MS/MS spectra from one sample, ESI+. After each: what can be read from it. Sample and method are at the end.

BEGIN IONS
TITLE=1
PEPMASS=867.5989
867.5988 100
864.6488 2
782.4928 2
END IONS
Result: Tentative composition C43H88NaO15+. This scan alone may not settle the call. Eluted at 9.6 min.

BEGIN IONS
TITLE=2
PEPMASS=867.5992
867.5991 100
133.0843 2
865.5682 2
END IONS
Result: [M+Na]+ of C43H88O15; a weak lead is CCCCCCCCCCCCCCCOCCOCCOCCOCCOCCOCCOCCOCCOCCOCCOCCOCCOCCOCCO or something close to it. This scan alone may not settle the call. Eluted at 9.7 min.
Chance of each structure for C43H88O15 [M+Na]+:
CCCCCCCCCCCCCCCOCCOCCOCCOCCOCCOCCOCCOCCOCCOCCOCCOCCOCCOCCO (0.52)
something else (0.48)

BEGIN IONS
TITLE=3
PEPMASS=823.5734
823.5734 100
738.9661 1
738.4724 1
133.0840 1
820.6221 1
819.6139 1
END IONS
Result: Tentative composition C41H84NaO14+. This ion alone may not settle the call. Eluted at 9.7 min.

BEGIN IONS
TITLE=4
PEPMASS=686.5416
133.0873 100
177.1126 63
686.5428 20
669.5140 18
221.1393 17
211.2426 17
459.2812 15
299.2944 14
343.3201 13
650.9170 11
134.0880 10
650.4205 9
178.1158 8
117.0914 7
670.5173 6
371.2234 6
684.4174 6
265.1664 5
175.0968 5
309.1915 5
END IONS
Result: Ion C35H76NO11+, likely [M+NH4]+ of C35H72O11; structure open. Eluted at 9.8 min.
Chance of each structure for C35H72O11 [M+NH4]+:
CCCCCCCCCCCCCCCOCCOCCOCCOCCOCCOCCOCCOCCOCCOCCO (0.52)
something else (0.48)
Peak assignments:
m/z 686.5428 C35H76NO11+ (precursor)
m/z 669.5140 C35H73O11+
m/z 459.2812 C20H43O11+
m/z 343.3201 C21H43O3+
m/z 309.1915 C14H29O7+
m/z 299.2944 C19H39O2+
m/z 265.1664 C12H25O6+
m/z 221.1393 C10H21O5+
m/z 211.2426 C15H31+
m/z 175.0968 C8H15O4+
m/z 117.0914 C6H13O2+

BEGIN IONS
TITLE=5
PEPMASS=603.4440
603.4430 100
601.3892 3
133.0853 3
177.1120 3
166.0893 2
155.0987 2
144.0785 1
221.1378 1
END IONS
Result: Ion C31H64NaO9+, likely [M+Na]+ of C31H64O9; structure open. This scan alone may not settle the call. Eluted at 9.8 min.
Chance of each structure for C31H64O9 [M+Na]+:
CCCCCCCCCCCCCOCCOCCOCCOCCOCCOCCOCCOCCOCC (0.12)
CCCCCCCCCCCCCCCOCCOCCOCCOCCOCCOCCOCCOCCO (0.04)
CCCCCCCCCCCCOCC(C)OCC(C)OCC(C)OCCOCCOCCOCCOCCO (0.03)
something else (0.81)

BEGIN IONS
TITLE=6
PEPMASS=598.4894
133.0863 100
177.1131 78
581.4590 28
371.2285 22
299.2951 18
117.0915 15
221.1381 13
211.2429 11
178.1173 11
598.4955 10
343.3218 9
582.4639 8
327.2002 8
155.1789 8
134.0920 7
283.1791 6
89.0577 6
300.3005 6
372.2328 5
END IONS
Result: [M+NH4]+ of C31H64O9; a weak lead is CCCCCCCCCCCCCCCOCCOCCOCCOCCOCCOCCOCCOCCO or something close to it. Class: Organooxygen compounds. Eluted at 9.9 min.
Chance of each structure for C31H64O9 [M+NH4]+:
CCCCCCCCCCCCCCCOCCOCCOCCOCCOCCOCCOCCOCCO (0.41)
something else (0.59)
Peak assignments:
m/z 598.4955 C31H68NO9+ (precursor)
m/z 581.4590 C31H65O9+
m/z 371.2285 C16H35O9+
m/z 327.2002 C14H31O8+
m/z 299.2951 C19H39O2+
m/z 211.2429 C15H31+
m/z 155.1789 C11H23+
m/z 117.0915 C6H13O2+

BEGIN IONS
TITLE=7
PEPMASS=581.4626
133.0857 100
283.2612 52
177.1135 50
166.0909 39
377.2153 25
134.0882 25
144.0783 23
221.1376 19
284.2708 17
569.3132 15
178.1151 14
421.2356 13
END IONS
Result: Tentative composition C31H65O9+. Eluted at 9.9 min.
Chance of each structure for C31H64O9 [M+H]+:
CCCCCCCCCCCCCCCOCCOCCOCCOCCOCCOCCOCCOCCO (0.49)
something else (0.51)
Peak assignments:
m/z 283.2612 C18H35O2+

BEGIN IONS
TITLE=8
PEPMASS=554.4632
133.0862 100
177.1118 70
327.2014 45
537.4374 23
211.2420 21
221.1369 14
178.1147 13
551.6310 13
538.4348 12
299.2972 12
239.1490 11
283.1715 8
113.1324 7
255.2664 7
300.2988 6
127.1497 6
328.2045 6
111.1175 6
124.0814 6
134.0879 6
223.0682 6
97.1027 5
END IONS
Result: [M+NH4]+ of C29H60O8; a weak lead is CCCCCCCCCCCCCCCOCCOCCOCCOCCOCCOCCOCCO or something close to it. Eluted at 9.9 min.
Chance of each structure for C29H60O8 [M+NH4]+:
CCCCCCCCCCCCCCCOCCOCCOCCOCCOCCOCCOCCO (0.54)
something else (0.46)
Peak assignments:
m/z 538.4348 C28H60NO8+
m/z 537.4374 C29H61O8+
m/z 327.2014 C14H31O8+
m/z 299.2972 C19H39O2+
m/z 255.2664 C17H35O+
m/z 239.1490 C10H23O6+
m/z 211.2420 C15H31+
m/z 127.1497 C9H19+
m/z 113.1324 C8H17+
m/z 111.1175 C8H15+
m/z 97.1027 C7H13+

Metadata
Species named by the depositors: Homo sapiens
Acquired on: maXis
Material: child mattress dust
Health: no asthma
Title: Mattress Dust
